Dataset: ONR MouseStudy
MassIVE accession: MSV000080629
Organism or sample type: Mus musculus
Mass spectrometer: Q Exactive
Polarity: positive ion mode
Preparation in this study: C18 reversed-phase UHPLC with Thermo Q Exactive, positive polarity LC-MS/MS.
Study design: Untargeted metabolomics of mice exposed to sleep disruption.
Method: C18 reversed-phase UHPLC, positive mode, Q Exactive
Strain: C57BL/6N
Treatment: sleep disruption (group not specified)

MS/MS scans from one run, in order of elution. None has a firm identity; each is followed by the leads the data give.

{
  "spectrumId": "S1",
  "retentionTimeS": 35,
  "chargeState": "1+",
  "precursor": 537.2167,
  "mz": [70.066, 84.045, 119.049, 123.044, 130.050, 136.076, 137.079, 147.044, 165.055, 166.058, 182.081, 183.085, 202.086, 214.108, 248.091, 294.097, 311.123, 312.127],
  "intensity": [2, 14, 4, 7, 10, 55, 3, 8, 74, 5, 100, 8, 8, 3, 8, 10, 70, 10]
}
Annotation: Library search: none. No formula scored well. Fragments with one fitting formula: 130.050 C5H8NO3+, 84.045 C4H6NO+.

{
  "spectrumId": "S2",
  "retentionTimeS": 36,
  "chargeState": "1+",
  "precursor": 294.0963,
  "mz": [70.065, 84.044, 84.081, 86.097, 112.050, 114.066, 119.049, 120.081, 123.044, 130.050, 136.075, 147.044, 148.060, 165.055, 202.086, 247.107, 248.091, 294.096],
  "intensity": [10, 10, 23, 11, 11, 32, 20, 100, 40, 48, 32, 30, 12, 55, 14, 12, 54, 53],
  "ion": ["C4H8N+", "C4H6NO+", "C5H10N+", "", "", "", "C8H7O+", "C8H10N+", "C7H7O2+", "C5H8NO3+", "C8H10NO+", "C9H7O2+", "C5H10NO4+", "C9H9O3+", "C12H12NO2+ loss of C2H4O4", "", "C13H14NO4+ loss of CH2O2", "C14H16NO6+ (precursor)"]
}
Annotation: Ion formula probably C14H16NO6+. Estimated probability 0.64.

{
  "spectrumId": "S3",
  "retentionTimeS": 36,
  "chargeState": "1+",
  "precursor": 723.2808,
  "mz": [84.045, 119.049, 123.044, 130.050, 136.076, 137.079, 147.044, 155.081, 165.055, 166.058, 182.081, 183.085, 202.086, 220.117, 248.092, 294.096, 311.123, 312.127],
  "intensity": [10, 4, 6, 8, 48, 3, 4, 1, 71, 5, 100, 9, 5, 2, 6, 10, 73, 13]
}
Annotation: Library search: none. No formula scored well. Fragments with one fitting formula: 130.050 C5H8NO3+, 84.045 C4H6NO+.

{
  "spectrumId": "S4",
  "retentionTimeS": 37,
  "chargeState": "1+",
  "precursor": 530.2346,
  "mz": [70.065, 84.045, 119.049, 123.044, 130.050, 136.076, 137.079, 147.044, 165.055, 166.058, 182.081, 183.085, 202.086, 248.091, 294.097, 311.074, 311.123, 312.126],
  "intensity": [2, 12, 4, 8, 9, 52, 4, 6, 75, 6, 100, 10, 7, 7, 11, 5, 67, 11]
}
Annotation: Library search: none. No formula scored well. Fragments with one fitting formula: 130.050 C5H8NO3+, 84.045 C4H6NO+.

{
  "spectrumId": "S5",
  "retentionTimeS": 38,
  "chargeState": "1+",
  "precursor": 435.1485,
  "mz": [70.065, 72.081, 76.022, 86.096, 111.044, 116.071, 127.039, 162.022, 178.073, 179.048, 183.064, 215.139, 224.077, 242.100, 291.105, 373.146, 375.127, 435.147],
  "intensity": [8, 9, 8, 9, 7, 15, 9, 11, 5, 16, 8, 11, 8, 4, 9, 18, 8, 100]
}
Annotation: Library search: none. Tentative formulas, best first: C23H23N4O3S+, score 0.14. Neutral losses: C2H4O2 to 375.127, C12H20O10 to 111.044. Fragments with one fitting formula: 127.039 C6H7O3+, 116.071 C5H10NO2+, 86.096 C5H12N+, 72.081 C4H10N+, 70.065 C4H8N+. Possible markers: 86.096 (leucine or isoleucine immonium), 70.065 (proline immonium).

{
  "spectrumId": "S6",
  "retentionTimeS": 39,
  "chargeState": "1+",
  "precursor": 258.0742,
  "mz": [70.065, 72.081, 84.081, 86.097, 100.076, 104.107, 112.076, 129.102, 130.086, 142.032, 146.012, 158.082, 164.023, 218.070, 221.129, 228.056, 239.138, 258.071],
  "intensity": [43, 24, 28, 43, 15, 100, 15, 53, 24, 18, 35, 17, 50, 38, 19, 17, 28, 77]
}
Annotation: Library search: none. No formula scored well. Fragments with one fitting formula: 158.082 C7H12NO3+, 130.086 C6H12NO2+, 104.107 C5H14NO+, 86.097 C5H12N+, 84.081 C5H10N+, 72.081 C4H10N+, 70.065 C4H8N+. Possible markers: 104.107 (choline), 86.097 (leucine or isoleucine immonium), 84.081 (lysine or pipecolate immonium).

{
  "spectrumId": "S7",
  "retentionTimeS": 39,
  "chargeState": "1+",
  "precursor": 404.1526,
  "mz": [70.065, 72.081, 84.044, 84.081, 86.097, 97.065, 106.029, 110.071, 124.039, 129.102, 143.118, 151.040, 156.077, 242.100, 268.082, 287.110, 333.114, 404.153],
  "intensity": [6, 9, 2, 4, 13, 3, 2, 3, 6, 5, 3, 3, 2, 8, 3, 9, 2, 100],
  "ion": ["C4H8N+", "C4H10N+", "C4H6NO+", "C5H10N+", "C5H12N+", "C6H9O+", "C6H4NO+", "", "C6H6NO2+", "", "", "C8H7O3+", "", "C9H17NNaO5+", "C12H14NO6+", "C11H20NaO7+", "C12H22NaO9+ loss of C3H5NO", "C15H27NNaO10+ (precursor)"]
}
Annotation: Ion formula probably C15H27NNaO10+. This ion alone may not settle the call. Estimated probability 0.54.

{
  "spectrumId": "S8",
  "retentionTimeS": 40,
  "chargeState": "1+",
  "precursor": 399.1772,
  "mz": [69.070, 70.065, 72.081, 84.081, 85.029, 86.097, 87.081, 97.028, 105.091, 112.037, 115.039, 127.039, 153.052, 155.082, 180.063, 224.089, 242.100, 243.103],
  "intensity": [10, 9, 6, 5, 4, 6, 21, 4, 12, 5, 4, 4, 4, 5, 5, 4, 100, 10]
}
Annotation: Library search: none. Tentative formulas, best first: C18H27N2O8+, score 0.10. Fragments with one fitting formula: 105.091 C5H13O2+, 86.097 C5H12N+, 72.081 C4H10N+, 70.065 C4H8N+, 69.070 C5H9+.

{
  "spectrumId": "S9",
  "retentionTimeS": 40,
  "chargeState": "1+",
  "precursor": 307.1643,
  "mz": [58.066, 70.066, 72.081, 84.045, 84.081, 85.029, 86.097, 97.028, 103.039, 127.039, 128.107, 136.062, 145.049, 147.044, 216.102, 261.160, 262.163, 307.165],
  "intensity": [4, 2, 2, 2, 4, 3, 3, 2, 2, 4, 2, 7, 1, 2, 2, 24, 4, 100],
  "ion": ["C3H8N+", "C4H8N+", "C4H10N+", "C4H6NO+", "C5H10N+", "C4H5O2+", "C5H12N+", "C5H5O2+", "C4H7O3+", "C6H7O3+", "C7H14NO+", "", "C6H9O4+", "C9H7O2+", "C13H14NO2+ loss of C3H9NO2", "C15H21N2O2+ loss of CH2O2", "", "C16H23N2O4+ (precursor)"]
}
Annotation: Ion formula probably C16H23N2O4+. This scan alone may not settle the call. Estimated probability 0.85.

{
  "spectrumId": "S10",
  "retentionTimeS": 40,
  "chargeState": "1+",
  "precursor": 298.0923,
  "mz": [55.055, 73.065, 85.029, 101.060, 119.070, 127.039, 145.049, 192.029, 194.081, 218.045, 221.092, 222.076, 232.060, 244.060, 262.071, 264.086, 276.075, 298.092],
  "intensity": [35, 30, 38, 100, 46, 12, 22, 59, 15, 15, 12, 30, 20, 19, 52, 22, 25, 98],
  "ion": ["C4H7+", "C4H9O+", "C4H5O2+", "C5H9O2+", "C5H11O3+", "C6H7O3+", "C6H9O4+", "C9H6NO4+", "C10H12NO3+", "C11H8NO4+ loss of C2H8O3", "", "C11H12NO4+ loss of C2H4O3", "C12H10NO4+ loss of CH6O3", "C13H10NO4+ loss of 3 H2O", "C13H12NO5+ loss of 2 H2O", "", "", "C13H16NO7+ (precursor)"]
}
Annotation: Ion formula probably C13H16NO7+. This scan alone may not settle the call. Estimated probability 0.77.

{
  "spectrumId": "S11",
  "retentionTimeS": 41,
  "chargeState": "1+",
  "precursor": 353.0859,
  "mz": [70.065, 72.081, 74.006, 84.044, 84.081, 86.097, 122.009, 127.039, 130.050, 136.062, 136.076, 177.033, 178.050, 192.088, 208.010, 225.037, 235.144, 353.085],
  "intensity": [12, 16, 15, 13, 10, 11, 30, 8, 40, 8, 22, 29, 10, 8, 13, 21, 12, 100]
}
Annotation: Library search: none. Tentative formulas, best first: C10H18N4O8P+, score 0.14. Fragments with one fitting formula: 130.050 C5H8NO3+, 86.097 C5H12N+, 84.081 C5H10N+, 84.044 C4H6NO+, 72.081 C4H10N+, 70.065 C4H8N+. Possible markers: 86.097 (leucine or isoleucine immonium), 84.081 (lysine or pipecolate immonium), 84.044 (glutamate or glutamine fragment).

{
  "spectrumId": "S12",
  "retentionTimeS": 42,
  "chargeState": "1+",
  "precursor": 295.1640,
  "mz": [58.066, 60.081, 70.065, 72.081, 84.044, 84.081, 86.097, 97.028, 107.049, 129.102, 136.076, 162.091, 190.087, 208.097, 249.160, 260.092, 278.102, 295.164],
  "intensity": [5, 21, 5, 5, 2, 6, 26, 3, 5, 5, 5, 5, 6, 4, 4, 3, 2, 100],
  "ion": ["C3H8N+", "C3H10N+", "C4H8N+", "C4H10N+", "C4H6NO+", "C5H10N+", "C5H12N+", "C5H5O2+", "C7H7O+", "C6H13N2O+", "C8H10NO+", "C10H12NO+", "C11H12NO2+", "C11H14NO3+ loss of C4H9NO", "C14H21N2O2+ loss of CH2O2", "", "", "C15H23N2O4+ (precursor)"]
}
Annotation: Ion formula probably C15H23N2O4+. This scan alone may not settle the call. Estimated probability 0.68.

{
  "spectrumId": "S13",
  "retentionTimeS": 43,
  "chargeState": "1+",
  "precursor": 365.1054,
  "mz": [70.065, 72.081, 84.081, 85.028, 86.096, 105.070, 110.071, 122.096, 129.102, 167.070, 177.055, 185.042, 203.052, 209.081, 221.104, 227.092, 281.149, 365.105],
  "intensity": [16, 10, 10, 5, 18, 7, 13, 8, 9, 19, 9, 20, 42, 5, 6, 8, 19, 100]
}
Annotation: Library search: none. No formula scored well. Neutral losses: C6H10O5 to 203.052, C6H12O6 to 185.042. Fragments with one fitting formula: 122.096 C8H12N+, 110.071 C5H8N3+, 105.070 C8H9+, 86.096 C5H12N+, 85.028 C4H5O2+, 84.081 C5H10N+, 72.081 C4H10N+, 70.065 C4H8N+. Possible markers: 110.071 (histidine immonium), 86.096 (leucine or isoleucine immonium), 84.081 (lysine or pipecolate immonium).

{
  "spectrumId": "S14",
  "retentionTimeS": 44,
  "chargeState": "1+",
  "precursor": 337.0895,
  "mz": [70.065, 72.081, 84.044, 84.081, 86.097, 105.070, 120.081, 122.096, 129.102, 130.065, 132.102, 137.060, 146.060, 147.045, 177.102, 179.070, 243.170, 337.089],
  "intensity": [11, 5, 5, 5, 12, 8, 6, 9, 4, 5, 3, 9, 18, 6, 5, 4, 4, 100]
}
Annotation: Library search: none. No formula scored well. Fragments with one fitting formula: 130.065 C9H8N+, 122.096 C8H12N+, 120.081 C8H10N+, 105.070 C8H9+, 86.097 C5H12N+, 84.081 C5H10N+, 84.044 C4H6NO+, 72.081 C4H10N+, 70.065 C4H8N+. Possible markers: 130.065 (indole methylene), 120.081 (phenylalanine immonium), 86.097 (leucine or isoleucine immonium).

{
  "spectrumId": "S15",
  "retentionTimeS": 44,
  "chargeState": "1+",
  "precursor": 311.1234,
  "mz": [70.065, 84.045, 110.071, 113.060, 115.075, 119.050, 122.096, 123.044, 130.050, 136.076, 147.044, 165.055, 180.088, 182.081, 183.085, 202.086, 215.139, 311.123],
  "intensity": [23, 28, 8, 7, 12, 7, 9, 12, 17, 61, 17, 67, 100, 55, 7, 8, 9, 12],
  "ion": ["C4H8N+", "C4H6NO+", "", "C6H9O2+", "C6H11O2+", "C8H7O+", "C8H12N+", "C7H7O2+", "C5H8NO3+ (piece *C(=O)CCC(N)C(=O)O)", "C8H10NO+ tyrosine immonium", "C9H7O2+", "C9H9O3+ (piece *C(Cc1ccc(O)cc1)C(=O)O)", "", "C9H12NO3+ (piece *NC(Cc1ccc(O)cc1)C(=O)O)", "", "C12H12NO2+", "", "C14H19N2O6+ (precursor)"]
}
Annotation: Likely Glutamyltyrosine, NC(CCC(=O)NC(Cc1ccc(O)cc1)C(=O)O)C(=O)O (C14H18N2O6, [M+H]+). Class: Carboxylic acids and derivatives. Estimated probability 0.89.
Candidates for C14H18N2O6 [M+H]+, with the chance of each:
- 0.89 Glutamyltyrosine, NC(CCC(=O)NC(Cc1ccc(O)cc1)C(=O)O)C(=O)O
- 0.11 not listed

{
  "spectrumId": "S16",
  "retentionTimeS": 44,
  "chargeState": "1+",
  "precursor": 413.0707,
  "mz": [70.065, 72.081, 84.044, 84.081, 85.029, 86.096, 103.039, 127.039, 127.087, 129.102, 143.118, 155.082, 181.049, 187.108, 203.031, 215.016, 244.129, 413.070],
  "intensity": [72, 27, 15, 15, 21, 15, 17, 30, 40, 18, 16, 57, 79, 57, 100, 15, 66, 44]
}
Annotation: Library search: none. Tentative formulas, best first: C11H18N4O11P+, score 0.60. The first would be C11H17N4O11P as [M+H]+. Assuming C11H18N4O11P+: fragments: 244.129 C10H18N3O4+, 203.031 C4H12O7P+, 187.108 C8H15N2O3+, 155.082 C7H11N2O2+, 143.118 C7H15N2O+, 129.102 C6H13N2O+, 127.087 C6H11N2O+, 127.039 C6H7O3+, 103.039 C4H7O3+, 86.096 C5H12N+, 85.029 C4H5O2+, 84.081 C5H10N+, 84.044 C4H6NO+, 72.081 C4H10N+, 70.065 C4H8N+.

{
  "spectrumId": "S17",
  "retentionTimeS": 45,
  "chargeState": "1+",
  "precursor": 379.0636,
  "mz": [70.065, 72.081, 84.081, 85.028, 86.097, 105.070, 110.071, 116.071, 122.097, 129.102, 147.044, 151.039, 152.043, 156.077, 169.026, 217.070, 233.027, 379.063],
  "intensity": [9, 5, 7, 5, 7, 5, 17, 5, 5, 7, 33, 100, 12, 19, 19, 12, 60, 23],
  "ion": ["", "", "", "C4H5O2+", "", "C8H9+", "", "", "", "", "C9H7O2+ coumaroyl acylium", "C8H7O3+", "", "", "C9H6NaO2+", "C9H13O6+", "C6H10NaO8+", "C15H16NaO10+ (precursor)"]
}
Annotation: Likely Coumaroyl + C6H9O8, O=C(C=Cc1ccc(O)cc1)OC(C(=O)O)C(O)C(O)C(O)C(=O)O (C15H16O10, [M+Na]+). Estimated probability 0.81.
Candidates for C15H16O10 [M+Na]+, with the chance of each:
- 0.81 Coumaroyl + C6H9O8, O=C(C=Cc1ccc(O)cc1)OC(C(=O)O)C(O)C(O)C(O)C(=O)O
- 0.19 not listed

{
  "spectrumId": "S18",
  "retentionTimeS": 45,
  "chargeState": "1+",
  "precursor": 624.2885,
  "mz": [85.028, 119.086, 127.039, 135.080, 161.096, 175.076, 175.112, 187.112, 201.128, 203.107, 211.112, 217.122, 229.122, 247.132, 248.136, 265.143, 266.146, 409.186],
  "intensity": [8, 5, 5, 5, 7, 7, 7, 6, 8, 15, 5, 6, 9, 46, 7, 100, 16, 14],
  "ion": ["C4H5O2+", "C9H11+", "C6H7O3+", "C9H11O+", "C11H13O+", "C11H11O2+", "C12H15O+", "C13H15O+", "C14H17O+", "C13H15O2+", "C15H15O+", "C14H17O2+", "C15H17O2+", "C15H19O3+", "", "C15H21O4+", "", ""]
}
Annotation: Ion formula probably C27H46NO15+. Estimated probability 0.68.

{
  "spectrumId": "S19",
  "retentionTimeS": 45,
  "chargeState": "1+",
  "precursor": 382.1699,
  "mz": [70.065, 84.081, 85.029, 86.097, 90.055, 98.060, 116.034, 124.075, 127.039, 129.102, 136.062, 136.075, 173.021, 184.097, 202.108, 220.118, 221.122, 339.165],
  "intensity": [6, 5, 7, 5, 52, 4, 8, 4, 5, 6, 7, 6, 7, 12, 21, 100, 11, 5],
  "ion": ["C4H8N+", "C5H10N+", "C4H5O2+", "C5H12N+", "C3H8NO2+", "", "C4H6NO3+", "", "C6H7O3+", "", "", "C8H10NO+", "", "C9H14NO3+", "C9H16NO4+", "C9H18NO5+", "", "C14H27O9+ loss of HNCO"]
}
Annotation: Tentatively CC(C)(COC1OC(CO)C(O)C(O)C1O)C(O)C(=O)NCCC(=O)O or a related isomer (C15H27NO10, [M+H]+). Class: Fatty Acyls. Estimated probability 0.65.
Candidates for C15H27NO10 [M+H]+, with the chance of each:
- 0.22 CC(C)(COC1OC(CO)C(O)C(O)C1O)C(O)C(=O)NCCC(=O)O
- 0.78 not listed

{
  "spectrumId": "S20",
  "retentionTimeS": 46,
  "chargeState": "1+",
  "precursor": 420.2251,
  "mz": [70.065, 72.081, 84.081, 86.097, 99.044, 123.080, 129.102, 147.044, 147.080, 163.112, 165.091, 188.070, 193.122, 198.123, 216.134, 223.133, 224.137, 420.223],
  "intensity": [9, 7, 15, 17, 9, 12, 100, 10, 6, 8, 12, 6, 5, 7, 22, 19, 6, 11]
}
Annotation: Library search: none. No formula scored well. Fragments with one fitting formula: 86.097 C5H12N+, 84.081 C5H10N+, 72.081 C4H10N+, 70.065 C4H8N+. Possible markers: 86.097 (leucine or isoleucine immonium), 84.081 (lysine or pipecolate immonium).

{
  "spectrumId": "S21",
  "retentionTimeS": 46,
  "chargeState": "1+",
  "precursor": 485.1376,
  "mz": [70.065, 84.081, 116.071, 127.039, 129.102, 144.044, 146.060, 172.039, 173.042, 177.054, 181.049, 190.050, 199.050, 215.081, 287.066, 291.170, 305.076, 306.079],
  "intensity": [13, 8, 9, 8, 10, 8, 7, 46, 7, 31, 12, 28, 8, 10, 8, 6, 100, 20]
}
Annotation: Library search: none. Tentative formulas, best first: C24H25N2O7S+, score 0.13; C18H26N2NaO12+, score 0.09. Neutral losses: C6H12O6 to 305.076. Fragments with one fitting formula: 116.071 C5H10NO2+, 84.081 C5H10N+, 70.065 C4H8N+.

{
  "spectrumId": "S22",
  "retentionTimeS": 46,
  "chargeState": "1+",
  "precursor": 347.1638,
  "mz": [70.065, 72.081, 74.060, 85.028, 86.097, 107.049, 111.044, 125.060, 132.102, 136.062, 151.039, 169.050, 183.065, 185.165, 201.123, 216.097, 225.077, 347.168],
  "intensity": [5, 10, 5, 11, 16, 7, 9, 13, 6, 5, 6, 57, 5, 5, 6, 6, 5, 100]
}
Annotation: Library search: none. Tentative formulas, best first: C15H27N2O5S+, score 0.20. Fragments with one fitting formula: 111.044 C6H7O2+, 107.049 C7H7O+, 86.097 C5H12N+, 85.028 C4H5O2+, 74.060 C3H8NO+, 72.081 C4H10N+, 70.065 C4H8N+. Possible markers: 86.097 (leucine or isoleucine immonium).

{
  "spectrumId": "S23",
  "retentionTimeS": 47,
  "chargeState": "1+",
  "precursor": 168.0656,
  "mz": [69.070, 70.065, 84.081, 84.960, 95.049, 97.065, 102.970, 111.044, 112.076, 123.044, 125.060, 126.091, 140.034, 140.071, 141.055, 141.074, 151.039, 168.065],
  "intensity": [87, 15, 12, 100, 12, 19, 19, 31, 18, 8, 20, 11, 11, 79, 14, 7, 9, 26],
  "ion": ["C5H9+ loss of C3HNO3", "C4H8N+ loss of C4H2O3", "C5H10N+ loss of C3O3", "", "C6H7O+ loss of C2H3NO2", "C6H9O+ loss of C2HNO2", "", "C6H7O2+ loss of C2H3NO", "C6H10NO+ loss of C2O2", "C7H7O2+ loss of CH3NO", "C7H9O2+ loss of HNCO", "", "C6H6NO3+ loss of C2H4", "C7H10NO2+ loss of CO", "C7H9O3+ loss of HCN", "", "C8H7O3+ loss of NH3", "C8H10NO3+ (precursor)"]
}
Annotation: Ion formula probably C8H10NO3+. Estimated probability 0.50.

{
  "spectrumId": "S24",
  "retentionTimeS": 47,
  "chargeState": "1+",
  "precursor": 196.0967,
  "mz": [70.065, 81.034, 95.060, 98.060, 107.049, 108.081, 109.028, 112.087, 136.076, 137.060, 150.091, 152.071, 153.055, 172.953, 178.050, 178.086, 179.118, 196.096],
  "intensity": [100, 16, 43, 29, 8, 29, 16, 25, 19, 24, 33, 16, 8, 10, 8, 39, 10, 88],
  "ion": ["C4H8N+", "C5H5O+", "", "C5H8NO+ loss of C5H6O2", "C7H7O+ loss of C3H7NO2", "C7H10N+ loss of C3H4O3", "C6H5O2+ loss of C4H9NO", "", "C8H10NO+ loss of C2H4O2", "C8H9O2+ loss of C2H5NO", "C9H12NO+ loss of CH2O2", "C8H10NO2+ loss of C2H4O", "C8H9O3+ loss of C2H5N", "", "", "C10H12NO2+ loss of H2O", "", "C10H14NO3+ (precursor)"]
}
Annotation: Likely formula C10H13NO3 ([M+H]+, ion C10H14NO3+). Estimated probability 0.84.
Candidates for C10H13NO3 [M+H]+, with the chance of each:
- 0.30 N-Acetyldopamine, CC(=O)NCCc1ccc(O)c(O)c1
- 0.15 1-pent-4-ynoylpyrrolidine-2-carboxylic acid, C#CCCC(=O)N1CCCC1C(=O)O
- 0.06 2-[(E)-3-(dimethylamino)prop-2-enoyl]cyclopentane-1,3-dione, CN(C)C=CC(=O)C1C(=O)CCC1=O
- 0.49 not listed

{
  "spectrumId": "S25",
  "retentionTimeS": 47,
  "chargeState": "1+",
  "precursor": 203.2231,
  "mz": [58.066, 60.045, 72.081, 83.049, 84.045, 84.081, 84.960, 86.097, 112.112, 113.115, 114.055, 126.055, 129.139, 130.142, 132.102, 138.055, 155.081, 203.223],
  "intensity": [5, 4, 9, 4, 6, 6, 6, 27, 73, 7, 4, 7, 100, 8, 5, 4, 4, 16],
  "ion": ["C3H8N+", "", "C4H10N+", "", "", "C5H10N+", "", "C5H12N+", "", "", "", "", "C7H17N2+ (piece *CCCCNCCCN)", "", "", "", "", "C10H27N4+ (precursor)"]
}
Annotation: [M+H]+ of C10H26N4: Spermine, NCCCNCCCCNCCCN. Class: Organonitrogen compounds. This scan alone may not settle the call. Estimated probability 0.91.
Candidates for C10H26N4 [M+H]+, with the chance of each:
- 0.91 Spermine, NCCCNCCCCNCCCN
- 0.09 not listed
